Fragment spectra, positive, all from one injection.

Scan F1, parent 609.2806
strong [15-100%] | 577.2816, 449.3093 [C30H41O3+ loss of C3N2O6], 448.2315, 398.2567, 397.1964, 195.0786 [C14H11O+]
weak [0-15%] | 592.2284, 591.2640, 578.2913, 437.1309, 436.1072, 395.2604, 368.2134, 366.2489, 365.2425 [C20H33N2O4+], 236.1244, 224.1657, 174.1223
Interpretation: [M+H]+ of C33H40N2O9, probably Reserpine, COC(=O)C1C2CC3c4[nH]c5cc(OC)ccc5c4CCN3CC2CC(OC(=O)c2cc(OC)c(OC)c(OC)c2)C1OC. A better scan would help confirm this. (p = 0.81). tR 3227 s. Energy setting: 35.
Chance of each structure for C33H40N2O9 [M+H]+: Reserpine, COC(=O)C1C2CC3c4[nH]c5cc(OC)ccc5c4CCN3CC2CC(OC(=O)c2cc(OC)c(OC)c(OC)c2)C1OC: 0.81; Methoserpidine, COC(=O)C1C2CC3c4[nH]c5ccc(OC)cc5c4CCN3CC2CC(OC(=O)c2cc(OC)c(OC)c(OC)c2)C1OC: 0.03; not listed: 0.16

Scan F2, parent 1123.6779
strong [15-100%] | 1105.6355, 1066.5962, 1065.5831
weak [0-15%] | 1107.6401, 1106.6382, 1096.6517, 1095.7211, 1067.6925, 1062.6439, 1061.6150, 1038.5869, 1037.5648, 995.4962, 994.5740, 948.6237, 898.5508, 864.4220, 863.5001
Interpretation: Ion formula probably C60H92N8NaO11+. A better scan would help confirm this. Much of the strong signal is not assigned to this ion. tR 3227 s. Energy setting: 35.

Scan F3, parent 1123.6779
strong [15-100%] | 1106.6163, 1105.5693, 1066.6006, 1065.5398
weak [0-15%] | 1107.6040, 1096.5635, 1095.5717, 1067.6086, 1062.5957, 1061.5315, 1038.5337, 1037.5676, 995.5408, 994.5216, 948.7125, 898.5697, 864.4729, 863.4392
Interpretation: Ion formula probably C60H92N8NaO11+. A better scan would help confirm this. Much of the strong signal is not assigned to this ion. tR 3229 s. Energy setting: 35.

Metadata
Study organism: Cucurbita maxima
Mass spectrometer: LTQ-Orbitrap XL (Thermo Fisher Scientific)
Run details: treatment: raw; tissue: fruit; organism: Cucurbita maxima; isolate: KDRI2022_SE67_CM0001
Dataset: LC-MS analysis of boiled squash
Accession: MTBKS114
